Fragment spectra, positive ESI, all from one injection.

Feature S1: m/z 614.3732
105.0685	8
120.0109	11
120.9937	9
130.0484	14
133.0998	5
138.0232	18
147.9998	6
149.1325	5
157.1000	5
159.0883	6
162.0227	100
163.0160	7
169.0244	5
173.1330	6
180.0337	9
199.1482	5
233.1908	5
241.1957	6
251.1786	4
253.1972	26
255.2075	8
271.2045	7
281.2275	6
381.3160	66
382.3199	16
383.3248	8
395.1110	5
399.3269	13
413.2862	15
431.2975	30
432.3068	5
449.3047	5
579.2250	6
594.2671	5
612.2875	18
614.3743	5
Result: Small ions: 173.1330 C13H17+, 169.0244 C6H5N2O4+, 149.1325 C11H17+. Eluted at 4.5 min.

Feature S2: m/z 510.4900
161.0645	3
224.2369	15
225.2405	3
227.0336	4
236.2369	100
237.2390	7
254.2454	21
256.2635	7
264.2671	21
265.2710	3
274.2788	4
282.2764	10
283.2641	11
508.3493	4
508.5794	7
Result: Probably Cer 32:1;O2, C32H63NO3, as [M+H]+. Eluted at 8.9 min.
Fragment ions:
- m/z 224.2369 C15H30N+
- m/z 236.2369 C16H30N+
- m/z 256.2635 C16H34NO+
- m/z 264.2671 C18H34N+
- m/z 283.2641 C18H35O2+

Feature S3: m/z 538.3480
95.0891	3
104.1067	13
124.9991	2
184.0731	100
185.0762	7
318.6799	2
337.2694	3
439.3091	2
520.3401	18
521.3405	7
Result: C26H53NO8P+; most likely C26H52NO8P as [M+H]+. No structure assigned. Likely class: Glycerophospholipids. Eluted at 5.1 min.
Fragment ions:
- m/z 104.1067 C5H14NO+
- m/z 184.0731 C5H15NO4P+
- m/z 520.3401 C26H51NO7P+ (H2O lost)

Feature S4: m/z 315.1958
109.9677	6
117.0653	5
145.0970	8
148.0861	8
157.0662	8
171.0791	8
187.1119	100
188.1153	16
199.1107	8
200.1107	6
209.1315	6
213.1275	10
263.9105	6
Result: Best ion formula, uncertain: C20H27O3+. The call may need more than this one scan. Eluted at 5.8 min.
Fragment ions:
- m/z 187.1119 C13H15O+
- m/z 199.1107 C14H15O+
- m/z 209.1315 C16H17+
- m/z 213.1275 C15H17O+
Possible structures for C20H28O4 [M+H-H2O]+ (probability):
- CC(C)(O)c1ccc2c(c1)C(O)CC1C(C)(C(=O)O)CCCC21C: 31%
- CC(C)(O)c1ccc2c(c1)CCC1C(C)(C(=O)O)CCC(O)C21C: 5%
- something else: 64%

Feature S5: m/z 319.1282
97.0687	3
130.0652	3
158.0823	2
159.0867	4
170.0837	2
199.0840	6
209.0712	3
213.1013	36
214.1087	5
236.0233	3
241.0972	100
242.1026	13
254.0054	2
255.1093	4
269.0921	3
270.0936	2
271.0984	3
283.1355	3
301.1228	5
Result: Best ion formula, uncertain: C16H19N2O5+. Eluted at 4.0 min.
Fragment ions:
- m/z 213.1013 C13H13N2O+
- m/z 241.0972 C14H13N2O2+ (C2H6O3 lost)

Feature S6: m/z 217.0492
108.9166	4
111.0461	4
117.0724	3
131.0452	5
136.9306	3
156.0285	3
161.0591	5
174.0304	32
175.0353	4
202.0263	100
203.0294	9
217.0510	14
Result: Likely Bergapten, COc1c2ccoc2cc2oc(=O)ccc12 or a close isomer (C12H8O4, [M+H]+). Likely class: Coumarins and derivatives. Eluted at 4.5 min.
Fragment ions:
- m/z 161.0591 C10H9O2+ (C2O2 lost)
- m/z 174.0304 C10H6O3+•
- m/z 202.0263 C11H6O4+•
- m/z 217.0510 C12H9O4+ (precursor)
Possible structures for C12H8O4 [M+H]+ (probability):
- Bergapten, COc1c2ccoc2cc2oc(=O)ccc12: 45%
- methoxsalen, COc1c2occc2cc2ccc(=O)oc12: 6%
- 4-methoxyfuro[2,3-f]chromen-7-one, COc1cc2oc(=O)ccc2c2occc12: 6%
- something else: 43%

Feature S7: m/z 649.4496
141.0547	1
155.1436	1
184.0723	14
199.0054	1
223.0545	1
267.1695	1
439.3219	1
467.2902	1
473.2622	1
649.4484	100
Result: Small ions: 155.1436 C10H19O+, 141.0547 C7H9O3+. Eluted at 6.4 min.

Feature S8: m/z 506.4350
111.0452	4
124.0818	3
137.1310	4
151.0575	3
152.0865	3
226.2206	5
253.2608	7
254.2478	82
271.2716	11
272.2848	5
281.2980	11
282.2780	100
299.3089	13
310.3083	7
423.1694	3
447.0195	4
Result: Candidate ion formulas, none certain: C35H56NO+ (36% of fragment height). If C35H56NO+: fragments: 282.2780 C18H36NO+, 254.2478 C16H32NO+. Eluted at 9.2 min.

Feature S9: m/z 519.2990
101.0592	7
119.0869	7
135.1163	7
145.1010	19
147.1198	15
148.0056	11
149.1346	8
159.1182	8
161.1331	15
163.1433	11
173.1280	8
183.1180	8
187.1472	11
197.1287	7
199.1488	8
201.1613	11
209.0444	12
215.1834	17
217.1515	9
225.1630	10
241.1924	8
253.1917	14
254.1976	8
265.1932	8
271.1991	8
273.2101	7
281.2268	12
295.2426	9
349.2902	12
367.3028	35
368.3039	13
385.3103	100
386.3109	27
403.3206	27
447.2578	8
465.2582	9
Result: Composition C26H47O8S+; not identified further. Eluted at 4.5 min.

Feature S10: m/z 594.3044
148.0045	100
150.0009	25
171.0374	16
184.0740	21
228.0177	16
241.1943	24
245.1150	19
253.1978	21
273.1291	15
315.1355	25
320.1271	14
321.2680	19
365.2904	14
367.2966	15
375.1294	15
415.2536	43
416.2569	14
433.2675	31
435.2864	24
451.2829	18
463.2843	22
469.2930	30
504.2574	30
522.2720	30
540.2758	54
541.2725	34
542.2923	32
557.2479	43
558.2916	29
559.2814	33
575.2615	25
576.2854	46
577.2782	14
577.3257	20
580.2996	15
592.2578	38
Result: Best ion formula, uncertain: C29H49NNaO8S+. Eluted at 4.5 min.
Fragment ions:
- m/z 148.0045 C2H7NNaO3S+
- m/z 184.0740 C10H11NNaO+
- m/z 228.0177 C5H10NO7S+
- m/z 241.1943 C18H25+
- m/z 245.1150 C13H18NaO3+
- m/z 253.1978 C16H29S+
- m/z 273.1291 C15H22NaOS+
- m/z 320.1271 C20H18NO3+
- m/z 365.2904 C19H41O6+
- m/z 367.2966 C24H40NaO+
- m/z 463.2843 C25H44NaO4S+
- m/z 469.2930 C27H42NaO5+
- m/z 577.2782 C29H46NaO8S+ (NH3 lost)

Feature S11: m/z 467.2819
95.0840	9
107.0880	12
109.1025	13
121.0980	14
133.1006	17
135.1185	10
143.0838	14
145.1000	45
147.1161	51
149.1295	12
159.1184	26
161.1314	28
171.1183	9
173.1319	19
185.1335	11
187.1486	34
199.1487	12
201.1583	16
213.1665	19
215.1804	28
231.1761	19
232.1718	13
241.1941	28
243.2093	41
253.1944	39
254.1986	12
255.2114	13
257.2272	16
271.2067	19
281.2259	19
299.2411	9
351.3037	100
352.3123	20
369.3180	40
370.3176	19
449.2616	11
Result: Best ion formula, uncertain: C26H43O5S+. Another ion of the same compound would help confirm this. Eluted at 5.0 min.

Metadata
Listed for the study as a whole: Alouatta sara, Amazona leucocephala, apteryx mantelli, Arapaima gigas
Mass spectrometer: maXis
Sample metadata: material: gall bladder; method: positive ESI, C18, maXis qTOF; extract: methanol (100%); order: squamata
Dataset: BileAcid - AnimalExtracts 88 positive
Repository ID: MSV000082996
